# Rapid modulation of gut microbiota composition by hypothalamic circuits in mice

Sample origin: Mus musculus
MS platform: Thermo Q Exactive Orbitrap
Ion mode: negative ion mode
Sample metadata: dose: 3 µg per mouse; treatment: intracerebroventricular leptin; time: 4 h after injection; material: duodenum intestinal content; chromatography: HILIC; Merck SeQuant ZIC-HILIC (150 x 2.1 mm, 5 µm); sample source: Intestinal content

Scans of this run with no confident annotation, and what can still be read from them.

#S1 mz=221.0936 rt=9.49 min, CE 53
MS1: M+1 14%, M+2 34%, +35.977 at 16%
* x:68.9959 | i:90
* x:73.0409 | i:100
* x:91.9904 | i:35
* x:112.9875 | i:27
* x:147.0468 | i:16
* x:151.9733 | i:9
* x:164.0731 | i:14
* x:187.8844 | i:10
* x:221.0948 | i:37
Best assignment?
[M-H]- of C11H14N2O3; probably Glycyl-phenylalanine, NCC(=O)NC(Cc1ccccc1)C(=O)O or a near isomer.

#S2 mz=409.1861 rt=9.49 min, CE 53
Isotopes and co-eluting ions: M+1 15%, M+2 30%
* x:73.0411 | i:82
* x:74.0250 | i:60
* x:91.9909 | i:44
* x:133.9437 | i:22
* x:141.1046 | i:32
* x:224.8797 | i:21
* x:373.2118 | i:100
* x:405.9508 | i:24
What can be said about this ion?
Tentative composition C16H30ClN4O6-. A better scan would help confirm this.

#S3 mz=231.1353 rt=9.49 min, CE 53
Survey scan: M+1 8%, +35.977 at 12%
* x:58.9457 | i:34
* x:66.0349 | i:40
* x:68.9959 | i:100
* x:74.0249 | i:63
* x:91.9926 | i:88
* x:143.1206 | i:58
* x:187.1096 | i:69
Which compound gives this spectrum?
C10H19N2O4-; most likely C10H20N2O4 as [M-H]-. No structure assigned. Much of the strong signal is not assigned to this ion.

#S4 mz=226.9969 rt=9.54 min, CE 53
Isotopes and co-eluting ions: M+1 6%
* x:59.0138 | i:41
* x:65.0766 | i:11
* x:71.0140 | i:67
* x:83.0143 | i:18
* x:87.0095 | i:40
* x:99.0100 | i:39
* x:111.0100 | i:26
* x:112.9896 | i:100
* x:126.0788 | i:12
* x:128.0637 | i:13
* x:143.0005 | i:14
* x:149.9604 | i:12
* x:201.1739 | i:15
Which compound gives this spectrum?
Low-mass fragments fit 83.0143 C4H3O2-, 71.0140 C3H3O2-, 59.0138 C2H3O2-.

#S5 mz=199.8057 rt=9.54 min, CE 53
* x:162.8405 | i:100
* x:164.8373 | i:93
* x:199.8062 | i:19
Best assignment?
Likely inorganic or metal-containing ion. Estimated probability 0.65.

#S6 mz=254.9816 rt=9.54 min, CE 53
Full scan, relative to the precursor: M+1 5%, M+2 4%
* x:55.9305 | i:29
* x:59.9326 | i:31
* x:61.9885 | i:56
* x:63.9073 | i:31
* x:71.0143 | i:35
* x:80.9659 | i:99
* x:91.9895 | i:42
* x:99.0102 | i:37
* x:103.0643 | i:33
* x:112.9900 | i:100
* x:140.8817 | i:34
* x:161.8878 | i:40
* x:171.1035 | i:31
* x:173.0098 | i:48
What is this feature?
Tentative composition C6H7O9S-. A better scan would help confirm this.

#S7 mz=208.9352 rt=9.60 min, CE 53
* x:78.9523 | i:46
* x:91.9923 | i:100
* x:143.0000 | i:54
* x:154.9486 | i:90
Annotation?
Likely inorganic or metal-containing ion. A better scan would help confirm this. Estimated probability 0.78.

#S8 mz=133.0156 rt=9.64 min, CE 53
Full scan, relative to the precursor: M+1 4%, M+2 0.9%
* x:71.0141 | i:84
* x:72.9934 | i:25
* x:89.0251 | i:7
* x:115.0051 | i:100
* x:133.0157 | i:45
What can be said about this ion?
Tentative composition C5HN4O-. A better scan would help confirm this.

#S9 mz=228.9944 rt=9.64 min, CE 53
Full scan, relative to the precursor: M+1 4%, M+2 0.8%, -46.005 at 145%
* x:68.9959 | i:100 | annotation:CF3-
* x:112.9870 | i:28
* x:182.9896 | i:8 | annotation:C3HF6O2-
Which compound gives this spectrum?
Tentative composition C4H3F6O4-. Estimated probability 0.84.

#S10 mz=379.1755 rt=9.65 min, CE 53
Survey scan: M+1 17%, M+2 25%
* x:74.0251 | i:22 | annotation:C2H4NO2-
* x:88.0410 | i:100 | annotation:C3H6NO2-
* x:91.9900 | i:37
* x:101.0729 | i:18 | annotation:C4H9N2O-
* x:110.0646 | i:12
* x:115.0893 | i:39
* x:162.8696 | i:15
* x:186.1261 | i:21
* x:343.1992 | i:97 | annotation:C15H27N4O5-
What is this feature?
C15H28ClN4O5-; most likely C15H28N4O5 as [M+Cl]-. No structure assigned. This ion alone may not settle the call. Estimated probability 0.82.

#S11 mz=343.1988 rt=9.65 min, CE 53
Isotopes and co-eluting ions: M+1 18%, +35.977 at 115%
* x:73.0408 | i:15 | annotation:C2H5N2O-
* x:74.0253 | i:13 | annotation:C2H4NO2-
* x:87.0572 | i:29 | annotation:C3H7N2O-
* x:88.0410 | i:80 | annotation:C3H6NO2-
* x:91.9926 | i:25
* x:101.0731 | i:22 | annotation:C4H9N2O-
* x:115.0891 | i:36
* x:129.1052 | i:13
* x:183.8232 | i:11
* x:186.1256 | i:17 | annotation:C8H16N3O2-
* x:200.1423 | i:15
* x:343.2002 | i:100 | annotation:C15H27N4O5- precursor
Best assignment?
C15H27N4O5-; most likely C15H28N4O5 as [M-H]-. No structure assigned. Estimated probability 0.86.
Possible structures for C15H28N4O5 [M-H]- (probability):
- 17% CC(C)CC(N)C(=O)NC(C)C(=O)NC(C)C(=O)NC(C)C(=O)O
- 83% other

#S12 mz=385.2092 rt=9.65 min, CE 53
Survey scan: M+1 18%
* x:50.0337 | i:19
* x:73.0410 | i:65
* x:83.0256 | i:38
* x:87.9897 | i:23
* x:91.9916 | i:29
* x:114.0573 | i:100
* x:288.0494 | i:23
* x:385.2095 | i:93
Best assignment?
Ion formula C17H29N4O6-; adduct and structure open. A better scan would help confirm this.

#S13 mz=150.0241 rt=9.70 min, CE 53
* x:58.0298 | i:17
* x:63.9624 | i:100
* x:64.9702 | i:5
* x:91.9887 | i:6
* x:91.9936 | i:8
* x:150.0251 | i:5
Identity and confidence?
Likely inorganic or metal-containing ion. Estimated probability 0.80. The spectrum may be mixed.

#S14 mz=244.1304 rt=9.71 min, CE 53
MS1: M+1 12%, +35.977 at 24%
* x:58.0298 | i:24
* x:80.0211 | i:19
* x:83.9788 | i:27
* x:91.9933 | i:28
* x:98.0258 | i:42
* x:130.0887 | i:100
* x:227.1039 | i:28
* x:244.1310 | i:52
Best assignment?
C10H18N3O4-; most likely C10H19N3O4 as [M-H]-. No structure assigned.

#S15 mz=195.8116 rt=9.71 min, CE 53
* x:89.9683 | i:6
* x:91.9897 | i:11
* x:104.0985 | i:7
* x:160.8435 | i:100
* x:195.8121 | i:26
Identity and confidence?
Likely inorganic or metal-containing ion. Estimated probability 0.65.
